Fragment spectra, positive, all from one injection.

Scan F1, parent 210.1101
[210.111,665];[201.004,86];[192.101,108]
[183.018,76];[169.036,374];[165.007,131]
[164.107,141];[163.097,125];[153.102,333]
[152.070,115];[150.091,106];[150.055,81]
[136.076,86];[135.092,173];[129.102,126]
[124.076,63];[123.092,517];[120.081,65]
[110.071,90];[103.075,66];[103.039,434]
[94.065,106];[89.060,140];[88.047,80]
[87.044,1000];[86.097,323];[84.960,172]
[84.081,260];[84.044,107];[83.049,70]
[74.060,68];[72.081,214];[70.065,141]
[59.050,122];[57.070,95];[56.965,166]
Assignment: Best ion formula, uncertain: C9H17NNaO3+. Another ion of the same compound would help confirm this. Estimated probability 0.82. It comes off at 0.4 min.
Peak formulas, by exact mass: m/z 57.070 C4H9+ | m/z 59.050 C3H7O+ | m/z 70.065 C4H8N+ | m/z 72.081 C4H10N+ | m/z 74.060 C3H8NO+ | m/z 83.049 C5H7O+ | m/z 84.044 C4H6NO+ | m/z 84.081 C5H10N+ | m/z 86.097 C5H12N+ | m/z 87.044 C4H7O2+ | m/z 89.060 C4H9O2+ | m/z 94.065 C6H8N+ | m/z 103.039 C4H7O3+ | m/z 103.075 C5H11O2+ | m/z 120.081 C8H10N+ | m/z 124.076 C7H10NO+ | m/z 136.076 C8H10NO+ | m/z 150.091 C9H12NO+ | m/z 210.111 C9H17NNaO3+ precursor

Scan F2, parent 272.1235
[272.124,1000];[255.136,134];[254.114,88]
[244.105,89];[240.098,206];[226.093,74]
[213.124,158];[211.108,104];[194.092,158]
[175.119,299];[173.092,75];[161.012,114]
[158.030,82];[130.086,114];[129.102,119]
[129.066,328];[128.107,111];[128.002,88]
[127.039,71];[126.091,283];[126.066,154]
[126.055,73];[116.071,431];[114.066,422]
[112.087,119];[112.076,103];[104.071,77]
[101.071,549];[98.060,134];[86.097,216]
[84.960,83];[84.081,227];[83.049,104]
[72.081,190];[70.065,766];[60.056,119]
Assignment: Best ion formula, uncertain: C11H18N3O5+. This scan alone may not settle the call. Estimated probability 0.78. It comes off at 0.4 min.
Peak formulas, by exact mass: m/z 70.065 C4H8N+ | m/z 72.081 C4H10N+ | m/z 83.049 C5H7O+ | m/z 84.081 C5H10N+ | m/z 86.097 C5H12N+ | m/z 98.060 C5H8NO+ | m/z 101.071 C4H9N2O+ | m/z 104.071 C4H10NO2+ | m/z 112.076 C6H10NO+ | m/z 112.087 C5H10N3+ | m/z 114.066 C4H8N3O+ | m/z 116.071 C5H10NO2+ | m/z 126.055 C6H8NO2+ | m/z 126.066 C5H8N3O+ | m/z 126.091 C7H12NO+ | m/z 127.039 C6H7O3+ | m/z 128.107 C7H14NO+ | m/z 129.066 C5H9N2O2+ | m/z 129.102 C6H13N2O+ | m/z 130.086 C6H12NO2+ | m/z 173.092 C7H13N2O3+ | m/z 194.092 C9H12N3O2+ | m/z 211.108 C10H15N2O3+ | m/z 213.124 C10H17N2O3+ | m/z 240.098 C10H14N3O4+ | m/z 244.105 C10H16N2O5+• | m/z 254.114 C11H16N3O4+ | m/z 272.124 C11H18N3O5+ precursor

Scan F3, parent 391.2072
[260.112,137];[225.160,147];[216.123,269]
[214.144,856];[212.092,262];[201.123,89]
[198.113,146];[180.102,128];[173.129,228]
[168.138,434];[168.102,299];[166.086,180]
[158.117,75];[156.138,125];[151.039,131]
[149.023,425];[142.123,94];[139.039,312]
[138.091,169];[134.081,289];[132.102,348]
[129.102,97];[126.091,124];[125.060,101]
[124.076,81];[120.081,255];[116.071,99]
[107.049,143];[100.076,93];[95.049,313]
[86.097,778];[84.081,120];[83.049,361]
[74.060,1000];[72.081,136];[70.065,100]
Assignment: Ion C17H31N2O8+, likely [M+H]+ of C17H30N2O8; structure open. Likely class: Carboxylic acids and derivatives. This scan alone may not settle the call. Estimated probability 0.91. It comes off at 0.5 min.
Candidates for C17H30N2O8 [M+H]+, with the chance of each: CC(C)CC(NCC(=O)C(O)C(O)C(O)CO)C(=O)N1CCCC1C(=O)O (in silico): 0.13 | none of these: 0.87
Peak formulas, by exact mass: m/z 70.065 C4H8N+ | m/z 72.081 C4H10N+ | m/z 74.060 C3H8NO+ | m/z 83.049 C5H7O+ | m/z 84.081 C5H10N+ | m/z 86.097 C5H12N+ | m/z 95.049 C6H7O+ | m/z 100.076 C5H10NO+ | m/z 107.049 C7H7O+ | m/z 116.071 C5H10NO2+ | m/z 120.081 C8H10N+ | m/z 124.076 C7H10NO+ | m/z 125.060 C7H9O2+ | m/z 126.091 C7H12NO+ | m/z 129.102 C6H13N2O+ | m/z 132.102 C6H14NO2+ | m/z 134.081 C5H12NO3+ | m/z 138.091 C8H12NO+ | m/z 139.039 C7H7O3+ | m/z 142.123 C8H16NO+ | m/z 149.023 C8H5O3+ | m/z 151.039 C8H7O3+ | m/z 156.138 C9H18NO+ | m/z 158.117 C8H16NO2+ | m/z 166.086 C9H12NO2+ | m/z 168.102 C9H14NO2+ | m/z 168.138 C10H18NO+ | m/z 173.129 C8H17N2O2+ | m/z 180.102 C10H14NO2+ | m/z 198.113 C10H16NO3+ | m/z 201.123 C9H17N2O3+ | m/z 212.092 C10H14NO4+ | m/z 214.144 C11H20NO3+ | m/z 216.123 C10H18NO4+ | m/z 225.160 C12H21N2O2+ | m/z 260.112 C11H18NO6+

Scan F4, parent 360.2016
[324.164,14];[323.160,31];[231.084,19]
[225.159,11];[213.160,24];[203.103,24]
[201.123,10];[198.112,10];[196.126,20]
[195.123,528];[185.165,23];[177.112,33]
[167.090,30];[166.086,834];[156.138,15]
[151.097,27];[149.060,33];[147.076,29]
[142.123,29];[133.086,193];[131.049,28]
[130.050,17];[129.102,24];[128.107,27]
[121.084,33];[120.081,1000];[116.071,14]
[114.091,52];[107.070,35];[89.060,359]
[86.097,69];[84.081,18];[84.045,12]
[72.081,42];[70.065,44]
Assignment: Candidate ion formulas, none certain: C17H30NO7+ 0.82. Under C17H30NO7+: fragments: 195.123 C8H19O5+, 166.086 C9H12NO2+, 89.060 C4H9O2+. It comes off at 0.5 min.

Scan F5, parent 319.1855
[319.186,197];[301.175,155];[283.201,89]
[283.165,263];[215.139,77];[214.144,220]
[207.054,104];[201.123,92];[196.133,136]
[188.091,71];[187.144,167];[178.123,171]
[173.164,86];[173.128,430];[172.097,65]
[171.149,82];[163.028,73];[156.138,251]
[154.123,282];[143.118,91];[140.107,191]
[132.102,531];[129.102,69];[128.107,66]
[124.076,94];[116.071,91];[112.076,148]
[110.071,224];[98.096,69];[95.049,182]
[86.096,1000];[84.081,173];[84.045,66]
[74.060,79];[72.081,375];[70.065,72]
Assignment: Best ion formula, uncertain: C14H27N2O6+. This scan alone may not settle the call. Estimated probability 0.78. It comes off at 0.4 min.
Peak formulas, by exact mass: m/z 70.065 C4H8N+ | m/z 72.081 C4H10N+ | m/z 74.060 C3H8NO+ | m/z 84.045 C4H6NO+ | m/z 84.081 C5H10N+ | m/z 86.096 C5H12N+ | m/z 95.049 C6H7O+ | m/z 98.096 C6H12N+ | m/z 112.076 C6H10NO+ | m/z 116.071 C5H10NO2+ | m/z 124.076 C7H10NO+ | m/z 128.107 C7H14NO+ | m/z 129.102 C6H13N2O+ | m/z 132.102 C6H14NO2+ | m/z 140.107 C8H14NO+ | m/z 143.118 C7H15N2O+ | m/z 154.123 C9H16NO+ | m/z 156.138 C9H18NO+ | m/z 171.149 C9H19N2O+ | m/z 172.097 C8H14NO3+ | m/z 173.128 C8H17N2O2+ | m/z 173.164 C9H21N2O+ | m/z 178.123 C11H16NO+ | m/z 187.144 C9H19N2O2+ | m/z 188.091 C8H14NO4+ | m/z 196.133 C11H18NO2+ | m/z 201.123 C9H17N2O3+ | m/z 214.144 C11H20NO3+ | m/z 215.139 C10H19N2O3+ | m/z 283.165 C14H23N2O4+ | m/z 301.175 C14H25N2O5+ | m/z 319.186 C14H27N2O6+ precursor

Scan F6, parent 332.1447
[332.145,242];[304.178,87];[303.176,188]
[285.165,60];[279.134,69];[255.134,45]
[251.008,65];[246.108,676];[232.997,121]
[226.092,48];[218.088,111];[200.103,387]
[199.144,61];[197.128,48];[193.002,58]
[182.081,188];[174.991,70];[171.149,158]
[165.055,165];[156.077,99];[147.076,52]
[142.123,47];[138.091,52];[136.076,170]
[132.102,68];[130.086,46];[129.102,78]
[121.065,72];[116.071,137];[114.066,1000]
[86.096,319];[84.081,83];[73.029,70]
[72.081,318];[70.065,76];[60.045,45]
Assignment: Losses from the precursor: C5H8O4 to 200.103. By mass alone: 171.149 C9H19N2O+, 156.077 C6H10N3O2+, 147.076 C5H11N2O3+, 138.091 C8H12NO+, 136.076 C8H10NO+, 132.102 C6H14NO2+, 129.102 C6H13N2O+, 121.065 C8H9O+, 116.071 C5H10NO2+, 114.066 C4H8N3O+, 86.096 C5H12N+, 84.081 C5H10N+, 73.029 C3H5O2+, 72.081 C4H10N+, 70.065 C4H8N+. Often a marker: 136.076 (tyrosine immonium), 86.096 (leucine or isoleucine immonium); isomers are possible. Candidate ion formulas, none certain: C13H22N3O7+ 0.39. It comes off at 0.4 min.

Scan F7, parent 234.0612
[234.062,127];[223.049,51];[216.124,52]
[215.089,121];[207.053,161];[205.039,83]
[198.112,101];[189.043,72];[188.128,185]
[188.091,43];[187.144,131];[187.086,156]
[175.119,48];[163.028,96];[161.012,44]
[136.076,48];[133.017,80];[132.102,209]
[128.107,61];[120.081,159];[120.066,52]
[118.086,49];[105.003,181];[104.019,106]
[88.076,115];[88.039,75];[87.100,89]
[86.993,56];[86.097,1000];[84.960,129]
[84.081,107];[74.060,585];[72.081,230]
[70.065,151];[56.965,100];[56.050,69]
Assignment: Candidate ion formulas, none certain: C8H12NO7+ 0.53; C9H16NO2S2+ 0.19. The first would be C8H11NO7 as [M+H]+. Under C8H12NO7+: peaks explained: 120.066 C4H10NO3+, 118.086 C5H12NO2+, 88.076 C4H10NO+, 88.039 C3H6NO2+, 84.081 C5H10N+, 74.060 C3H8NO+, 72.081 C4H10N+, 70.065 C4H8N+, 56.050 C3H6N+. It comes off at 0.5 min.

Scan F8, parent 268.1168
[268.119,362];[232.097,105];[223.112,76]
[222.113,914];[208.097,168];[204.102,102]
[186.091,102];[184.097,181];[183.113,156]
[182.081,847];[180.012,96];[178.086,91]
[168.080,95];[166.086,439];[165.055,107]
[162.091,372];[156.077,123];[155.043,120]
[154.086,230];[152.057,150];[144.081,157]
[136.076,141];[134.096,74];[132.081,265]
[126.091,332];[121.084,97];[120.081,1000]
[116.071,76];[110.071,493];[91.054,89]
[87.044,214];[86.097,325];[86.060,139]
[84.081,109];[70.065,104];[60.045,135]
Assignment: Best ion formula, uncertain: C13H18NO5+. Likely class: Carboxylic acids and derivatives. Estimated probability 0.82. It comes off at 0.5 min.
Peak formulas, by exact mass: m/z 60.045 C2H6NO+ | m/z 70.065 C4H8N+ | m/z 84.081 C5H10N+ | m/z 86.060 C4H8NO+ | m/z 86.097 C5H12N+ | m/z 87.044 C4H7O2+ | m/z 91.054 C7H7+ | m/z 116.071 C5H10NO2+ | m/z 120.081 C8H10N+ | m/z 126.091 C7H12NO+ | m/z 132.081 C9H10N+ | m/z 134.096 C9H12N+ | m/z 136.076 C8H10NO+ | m/z 144.081 C10H10N+ | m/z 154.086 C8H12NO2+ | m/z 162.091 C10H12NO+ | m/z 165.055 C9H9O3+ | m/z 166.086 C9H12NO2+ | m/z 168.080 C12H10N+ | m/z 178.086 C10H12NO2+ | m/z 182.081 C9H12NO3+ | m/z 184.097 C9H14NO3+ | m/z 186.091 C12H12NO+ | m/z 204.102 C12H14NO2+ | m/z 208.097 C11H14NO3+ | m/z 222.113 C12H16NO3+ | m/z 232.097 C13H14NO3+ | m/z 268.119 C13H18NO5+ precursor

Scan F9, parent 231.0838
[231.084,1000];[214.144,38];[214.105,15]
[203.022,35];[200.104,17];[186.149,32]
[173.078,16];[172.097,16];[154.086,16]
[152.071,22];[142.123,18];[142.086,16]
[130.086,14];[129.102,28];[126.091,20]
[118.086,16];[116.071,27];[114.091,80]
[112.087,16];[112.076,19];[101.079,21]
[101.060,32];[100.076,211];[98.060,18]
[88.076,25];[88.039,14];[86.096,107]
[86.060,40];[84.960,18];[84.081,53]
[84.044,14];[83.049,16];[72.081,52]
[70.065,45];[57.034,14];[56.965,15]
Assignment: By mass alone: 154.086 C8H12NO2+, 152.071 C8H10NO2+, 126.091 C7H12NO+, 112.087 C5H10N3+, 112.076 C6H10NO+, 101.060 C5H9O2+, 100.076 C5H10NO+, 98.060 C5H8NO+, 88.076 C4H10NO+, 88.039 C3H6NO2+, 86.060 C4H8NO+, 84.081 C5H10N+, 84.044 C4H6NO+, 72.081 C4H10N+, 70.065 C4H8N+, 57.034 C3H5O+. Often a marker: 84.081 (lysine or pipecolate immonium), 70.065 (proline immonium); isomers are possible. It comes off at 0.4 min.

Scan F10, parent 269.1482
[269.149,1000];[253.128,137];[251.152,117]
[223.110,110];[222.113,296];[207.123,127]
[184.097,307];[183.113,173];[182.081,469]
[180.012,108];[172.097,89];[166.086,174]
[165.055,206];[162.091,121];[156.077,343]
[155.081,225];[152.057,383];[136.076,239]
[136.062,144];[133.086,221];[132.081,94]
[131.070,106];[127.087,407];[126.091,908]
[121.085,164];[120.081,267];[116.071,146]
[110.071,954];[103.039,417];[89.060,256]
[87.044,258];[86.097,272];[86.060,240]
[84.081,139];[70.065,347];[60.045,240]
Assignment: By mass alone: 172.097 C8H14NO3+, 155.081 C7H11N2O2+, 136.076 C8H10NO+, 136.062 C5H6N5+, 132.081 C9H10N+, 131.070 C6H11O3+, 127.087 C6H11N2O+, 126.091 C7H12NO+, 120.081 C8H10N+, 116.071 C5H10NO2+, 110.071 C5H8N3+, 103.039 C4H7O3+, 89.060 C4H9O2+, 87.044 C4H7O2+, 86.097 C5H12N+, 86.060 C4H8NO+, 84.081 C5H10N+, 70.065 C4H8N+, 60.045 C2H6NO+. Often a marker: 136.076 (tyrosine immonium), 136.062 (protonated adenine), 120.081 (phenylalanine immonium); isomers are possible. It comes off at 0.4 min.

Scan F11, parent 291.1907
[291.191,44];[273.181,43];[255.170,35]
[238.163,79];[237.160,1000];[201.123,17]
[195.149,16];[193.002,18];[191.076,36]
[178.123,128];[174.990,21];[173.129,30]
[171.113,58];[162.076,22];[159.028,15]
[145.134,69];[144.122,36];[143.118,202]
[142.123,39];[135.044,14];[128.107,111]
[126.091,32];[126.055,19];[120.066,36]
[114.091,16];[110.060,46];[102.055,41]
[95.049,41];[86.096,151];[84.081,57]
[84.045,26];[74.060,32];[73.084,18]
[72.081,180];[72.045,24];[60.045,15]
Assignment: Ion C13H27N2O5+, likely [M+H]+ of C13H26N2O5; structure open. This scan alone may not settle the call. Estimated probability 0.88. It comes off at 0.4 min.
Peak formulas, by exact mass: m/z 72.081 C4H10N+ | m/z 84.081 C5H10N+ | m/z 86.096 C5H12N+ | m/z 95.049 C6H7O+ | m/z 102.055 C4H8NO2+ | m/z 110.060 C6H8NO+ | m/z 128.107 C7H14NO+ | m/z 143.118 C7H15N2O+ | m/z 145.134 C7H17N2O+ | m/z 171.113 C8H15N2O2+ | m/z 178.123 C11H16NO+ | m/z 237.160 C13H21N2O2+ | m/z 273.181 C13H25N2O4+ | m/z 291.191 C13H27N2O5+ precursor

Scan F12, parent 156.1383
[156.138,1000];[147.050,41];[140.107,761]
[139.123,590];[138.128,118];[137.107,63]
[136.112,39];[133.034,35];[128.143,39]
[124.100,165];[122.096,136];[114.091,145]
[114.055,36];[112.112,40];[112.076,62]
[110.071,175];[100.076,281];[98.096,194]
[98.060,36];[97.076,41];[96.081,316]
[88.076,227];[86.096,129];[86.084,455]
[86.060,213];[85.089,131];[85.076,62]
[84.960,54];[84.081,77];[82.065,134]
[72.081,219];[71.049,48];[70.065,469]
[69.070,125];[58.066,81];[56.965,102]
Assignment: Ion C9H18NO+, likely [M+H]+ of C9H17NO; structure open. Estimated probability 0.76. It comes off at 0.4 min.
Peak formulas, by exact mass: m/z 58.066 C3H8N+ | m/z 69.070 C5H9+ | m/z 70.065 C4H8N+ | m/z 71.049 C4H7O+ | m/z 72.081 C4H10N+ | m/z 82.065 C5H8N+ | m/z 84.081 C5H10N+ | m/z 86.060 C4H8NO+ | m/z 86.096 C5H12N+ | m/z 88.076 C4H10NO+ | m/z 96.081 C6H10N+ | m/z 98.060 C5H8NO+ | m/z 98.096 C6H12N+ | m/z 100.076 C5H10NO+ | m/z 112.076 C6H10NO+ | m/z 112.112 C7H14N+ | m/z 114.091 C6H12NO+ | m/z 122.096 C8H12N+ | m/z 128.143 C8H18N+ | m/z 138.128 C9H16N+ | m/z 140.107 C8H14NO+ | m/z 156.138 C9H18NO+ precursor

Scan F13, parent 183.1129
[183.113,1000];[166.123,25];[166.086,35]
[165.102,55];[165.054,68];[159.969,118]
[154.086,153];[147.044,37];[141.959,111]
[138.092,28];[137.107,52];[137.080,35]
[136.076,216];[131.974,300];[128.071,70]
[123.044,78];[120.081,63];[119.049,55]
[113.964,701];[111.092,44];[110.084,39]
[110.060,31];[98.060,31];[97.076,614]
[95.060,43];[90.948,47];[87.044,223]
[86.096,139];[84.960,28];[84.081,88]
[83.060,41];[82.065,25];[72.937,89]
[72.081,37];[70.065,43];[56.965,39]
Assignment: Composition C9H15N2O2+; not identified further. Estimated probability 0.96. It comes off at 0.5 min.
Candidates for C9H14N2O2 [M]+, with the chance of each: 4-(2,3-dimethylimidazol-3-ium-1-yl)butanoate, Cc1n(CCCC(=O)[O-])cc[n+]1C: 0.18 | none of these: 0.82
Peak formulas, by exact mass: m/z 70.065 C4H8N+ | m/z 72.081 C4H10N+ | m/z 83.060 C4H7N2+ | m/z 84.081 C5H10N+ | m/z 86.096 C5H12N+ | m/z 87.044 C4H7O2+ | m/z 95.060 C5H7N2+ | m/z 97.076 C5H9N2+ | m/z 98.060 C5H8NO+ | m/z 110.060 C6H8NO+ | m/z 111.092 C6H11N2+ | m/z 119.049 C8H7O+ | m/z 120.081 C8H10N+ | m/z 123.044 C7H7O2+ | m/z 128.071 C6H10NO2+ | m/z 136.076 C8H10NO+ | m/z 137.107 C8H13N2+ | m/z 138.092 C8H12NO+ | m/z 154.086 C8H12NO2+ | m/z 165.102 C9H13N2O+ | m/z 166.086 C9H12NO2+ | m/z 183.113 C9H15N2O2+ precursor

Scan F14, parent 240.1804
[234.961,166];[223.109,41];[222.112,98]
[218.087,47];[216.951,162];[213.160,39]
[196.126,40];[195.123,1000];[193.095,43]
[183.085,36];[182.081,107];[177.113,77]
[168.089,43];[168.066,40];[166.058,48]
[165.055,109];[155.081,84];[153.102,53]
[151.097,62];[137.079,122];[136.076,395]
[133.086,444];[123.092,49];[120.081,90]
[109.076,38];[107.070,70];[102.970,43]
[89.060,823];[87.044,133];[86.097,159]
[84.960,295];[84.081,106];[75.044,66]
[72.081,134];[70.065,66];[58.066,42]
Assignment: Ion C10H26NO5+, likely [M+NH4]+ of C10H22O5; structure open. Estimated probability 0.77. It comes off at 0.4 min.
Candidates for C10H22O5 [M+NH4]+, with the chance of each: 3,6,9,12-Tetraoxatetradecan-1-ol, CCOCCOCCOCCOCCO: 0.31 | none of these: 0.69
Peak formulas, by exact mass: m/z 75.044 C3H7O2+ | m/z 87.044 C4H7O2+ | m/z 89.060 C4H9O2+ | m/z 107.070 C4H11O3+ | m/z 151.097 C6H15O4+ | m/z 177.113 C8H17O4+ | m/z 195.123 C8H19O5+

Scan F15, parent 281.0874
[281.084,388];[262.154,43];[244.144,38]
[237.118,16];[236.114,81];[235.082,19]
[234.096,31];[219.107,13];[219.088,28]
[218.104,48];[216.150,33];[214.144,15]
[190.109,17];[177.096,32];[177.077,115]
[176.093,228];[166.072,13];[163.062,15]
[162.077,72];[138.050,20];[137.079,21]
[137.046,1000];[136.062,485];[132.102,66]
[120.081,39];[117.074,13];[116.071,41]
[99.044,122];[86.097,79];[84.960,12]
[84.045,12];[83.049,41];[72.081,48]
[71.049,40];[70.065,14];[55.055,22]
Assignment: By mass alone: 162.077 C7H8N5+, 137.046 C5H5N4O+, 136.062 C5H6N5+, 99.044 C5H7O2+. Often a marker: 136.062 (protonated adenine); isomers are possible. It comes off at 0.4 min.

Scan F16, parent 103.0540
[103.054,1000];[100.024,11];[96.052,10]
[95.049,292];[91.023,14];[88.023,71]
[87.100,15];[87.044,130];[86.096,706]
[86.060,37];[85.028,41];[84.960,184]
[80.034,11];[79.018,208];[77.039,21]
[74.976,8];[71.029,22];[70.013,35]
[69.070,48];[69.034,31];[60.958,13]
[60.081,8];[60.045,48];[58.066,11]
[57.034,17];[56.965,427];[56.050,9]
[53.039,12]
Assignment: No confident match or formula. It comes off at 0.5 min.

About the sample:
Source: Homo sapiens
Mass spectrometer: Q Exactive
Study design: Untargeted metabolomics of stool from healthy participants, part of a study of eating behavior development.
Extract: ethanol-water (9:1)
Method: C18 RP-UHPLC, Q Exactive, positive mode
Material: stool
Clinical group: healthy
Study: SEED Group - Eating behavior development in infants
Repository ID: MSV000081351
